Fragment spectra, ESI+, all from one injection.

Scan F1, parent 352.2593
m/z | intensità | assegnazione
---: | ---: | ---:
122.0971 | 238 | C8H12N+
123.0948 | 82 | 
137.1079 | 647 | C8H13N2+
138.1149 | 999 | 
139.1205 | 167 | 
159.0907 | 83 | 
190.1234 | 70 | C12H16NO+
335.1401 | 82 | 
350.2440 | 86 | 
352.2592 | 280 | C19H34N3O3+ precursor
Ion formula probably C19H34N3O3+. Retention 2.8 min.

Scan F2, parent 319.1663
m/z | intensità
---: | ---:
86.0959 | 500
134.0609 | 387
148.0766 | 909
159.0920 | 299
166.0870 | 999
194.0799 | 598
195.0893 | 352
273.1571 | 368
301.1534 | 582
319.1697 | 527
Low-mass fragments fit 166.0870 C9H12NO2+, 159.0920 C10H11N2+, 86.0959 C5H12N+. Commonly read as 159.0920 (tryptophan immonium), 86.0959 (leucine or isoleucine immonium), though other structures fit. Retention 2.8 min.

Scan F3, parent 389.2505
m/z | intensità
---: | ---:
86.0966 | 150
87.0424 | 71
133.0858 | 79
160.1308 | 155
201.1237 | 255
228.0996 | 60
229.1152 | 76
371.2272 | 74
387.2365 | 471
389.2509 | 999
Low-mass fragments fit 133.0858 C6H13O3+, 86.0966 C5H12N+. Commonly read as 133.0858 (polyethylene glycol unit), 86.0966 (leucine or isoleucine immonium), though other structures fit. Retention 2.9 min.

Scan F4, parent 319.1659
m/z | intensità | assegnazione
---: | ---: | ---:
86.0987 | 383 | 
133.0828 | 231 | 
134.0596 | 345 | C8H8NO+
144.0805 | 228 | C10H10N+
148.0755 | 948 | C9H10NO+
159.0909 | 314 | C10H11N2+
166.0866 | 999 | C9H12NO2+
194.0809 | 762 | C10H12NO3+
205.0966 | 275 | C11H13N2O2+
301.1559 | 385 | C17H21N2O3+ loss of H2O
C17H23N2O4+; most likely C17H22N2O4 as [M+H]+. No structure assigned. Retention 2.8 min.
Ranked candidates for C17H22N2O4 [M+H]+: CCc1c(Cc2[nH]c(C(=O)O)c(C)c2CC)[nH]c(C(=O)O)c1C 0.14; 2-(6-hydroxyhexanoylamino)-3-(1H-indol-3-yl)propanoic acid, O=C(CCCCCO)NC(Cc1c[nH]c2ccccc12)C(=O)O 0.08; none of these 0.78

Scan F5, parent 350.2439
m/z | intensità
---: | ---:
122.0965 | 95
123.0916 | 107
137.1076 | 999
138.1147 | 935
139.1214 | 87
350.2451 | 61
Ranked ion formulas (unconfirmed): C19H32N3O3+ 0.55. If right, neutral C19H31N3O3, [M+H]+. If C19H32N3O3+: fragment formulas: 137.1076 C8H13N2+, 123.0916 C7H11N2+, 122.0965 C8H12N+. Retention 2.9 min.

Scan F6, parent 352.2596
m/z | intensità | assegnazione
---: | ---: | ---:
89.0598 | 42 | 
122.0974 | 144 | C8H12N+
123.0910 | 65 | C7H11N2+
137.1071 | 618 | C8H13N2+
138.1149 | 999 | 
139.1192 | 79 | 
191.1260 | 69 | 
350.1867 | 42 | 
350.2374 | 71 | 
352.2588 | 224 | C19H34N3O3+ precursor
Ion formula probably C19H34N3O3+. Retention 2.8 min.

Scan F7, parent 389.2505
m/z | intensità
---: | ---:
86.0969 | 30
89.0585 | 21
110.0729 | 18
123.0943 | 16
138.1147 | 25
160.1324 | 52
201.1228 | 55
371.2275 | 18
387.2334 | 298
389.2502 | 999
Low-mass fragments fit 86.0969 C5H12N+. Retention 2.9 min.

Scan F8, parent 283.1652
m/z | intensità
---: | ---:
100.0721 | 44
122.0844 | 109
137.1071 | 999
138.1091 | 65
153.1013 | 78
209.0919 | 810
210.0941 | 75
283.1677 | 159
Precursor loses C6H10O4 to 137.1071. Low-mass fragments fit 137.1071 C8H13N2+. Ranked ion formulas (unconfirmed): C14H23N2O4+ 0.40. Retention 2.9 min.

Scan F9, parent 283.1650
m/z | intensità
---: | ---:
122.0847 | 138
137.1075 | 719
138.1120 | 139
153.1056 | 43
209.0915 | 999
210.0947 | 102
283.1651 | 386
Precursor loses C6H10O4 to 137.1075. Low-mass fragments fit 137.1075 C8H13N2+. Ranked ion formulas (unconfirmed): C14H23N2O4+ 0.37. Retention 2.8 min.

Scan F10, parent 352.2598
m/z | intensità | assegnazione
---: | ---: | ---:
122.0976 | 183 | 
123.0931 | 129 | 
137.1075 | 687 | C8H13N2+
138.1146 | 999 | 
139.1185 | 144 | 
167.0947 | 40 | 
202.1075 | 56 | 
350.2008 | 50 | 
350.2420 | 82 | 
352.2585 | 150 | C19H34N3O3+ precursor
Ion formula probably C19H34N3O3+. Retention 2.9 min.

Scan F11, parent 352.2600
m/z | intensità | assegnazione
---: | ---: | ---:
122.0964 | 160 | C8H12N+
123.0923 | 89 | C7H11N2+
137.1074 | 518 | C8H13N2+
138.1151 | 999 | 
139.1196 | 88 | 
159.0906 | 75 | 
335.1386 | 52 | 
350.2432 | 123 | 
352.2598 | 277 | C19H34N3O3+ precursor
Ion formula probably C19H34N3O3+. Retention 2.8 min.

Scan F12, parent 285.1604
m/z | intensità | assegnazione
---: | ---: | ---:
84.0800 | 57 | C5H10N+
120.0811 | 143 | C8H10N+
121.0889 | 262 | C8H11N+•
136.1006 | 142 | C8H12N2+•
137.1074 | 80 | C8H13N2+
138.1114 | 46 | 
147.0912 | 72 | C9H11N2+
148.1002 | 216 | C9H12N2+•
149.1061 | 53 | 
285.1592 | 999 | C17H21N2O2+ precursor
[M+H]+ of C17H20N2O2; best candidate, uncertain: tropicamide, CCN(Cc1ccncc1)C(=O)C(CO)c1ccccc1. Retention 2.8 min.
Ranked candidates for C17H20N2O2 [M+H]+: tropicamide, CCN(Cc1ccncc1)C(=O)C(CO)c1ccccc1 0.58; 2-[3-(dimethylamino)anilino]-3-phenylpropanoic acid, CN(C)c1cccc(NC(Cc2ccccc2)C(=O)O)c1 0.04; none of these 0.38

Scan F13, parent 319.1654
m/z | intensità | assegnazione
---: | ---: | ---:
89.0584 | 221 | 
133.0852 | 284 | 
134.0607 | 304 | C8H8NO+
148.0766 | 999 | C9H10NO+
159.0909 | 299 | C10H11N2+
166.0844 | 700 | 
194.0802 | 581 | 
273.1580 | 327 | 
291.1711 | 266 | C16H23N2O3+ loss of CO
301.1538 | 289 | C17H21N2O3+ loss of H2O
C17H23N2O4+; most likely C17H22N2O4 as [M+H]+. No structure assigned. A better scan would help confirm this. Retention 2.8 min.
Ranked candidates for C17H22N2O4 [M+H]+: CCc1c(Cc2[nH]c(C(=O)O)c(C)c2CC)[nH]c(C(=O)O)c1C 0.15; none of these 0.85

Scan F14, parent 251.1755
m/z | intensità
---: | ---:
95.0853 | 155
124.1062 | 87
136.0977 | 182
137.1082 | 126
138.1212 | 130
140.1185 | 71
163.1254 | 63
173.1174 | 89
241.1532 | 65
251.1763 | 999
Low-mass fragments fit 95.0853 C7H11+. Retention 2.8 min.

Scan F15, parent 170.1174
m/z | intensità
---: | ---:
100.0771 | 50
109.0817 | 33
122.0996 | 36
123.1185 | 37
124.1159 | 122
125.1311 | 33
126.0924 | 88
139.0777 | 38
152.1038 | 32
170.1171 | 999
Ion formula probably C9H16NO2+. Retention 2.9 min.

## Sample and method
Sample origin: Homo sapiens
Instrument: maXis
Study design: Stool or swab samples from American Gut Project participants were compared by dietary plant diversity: people eating more than 30 types of plants per week versus fewer than 10. Untargeted LC-MS data were processed with MZmine for feature-based molecular networking.
Method: maXis QTOF LC-MS
Study: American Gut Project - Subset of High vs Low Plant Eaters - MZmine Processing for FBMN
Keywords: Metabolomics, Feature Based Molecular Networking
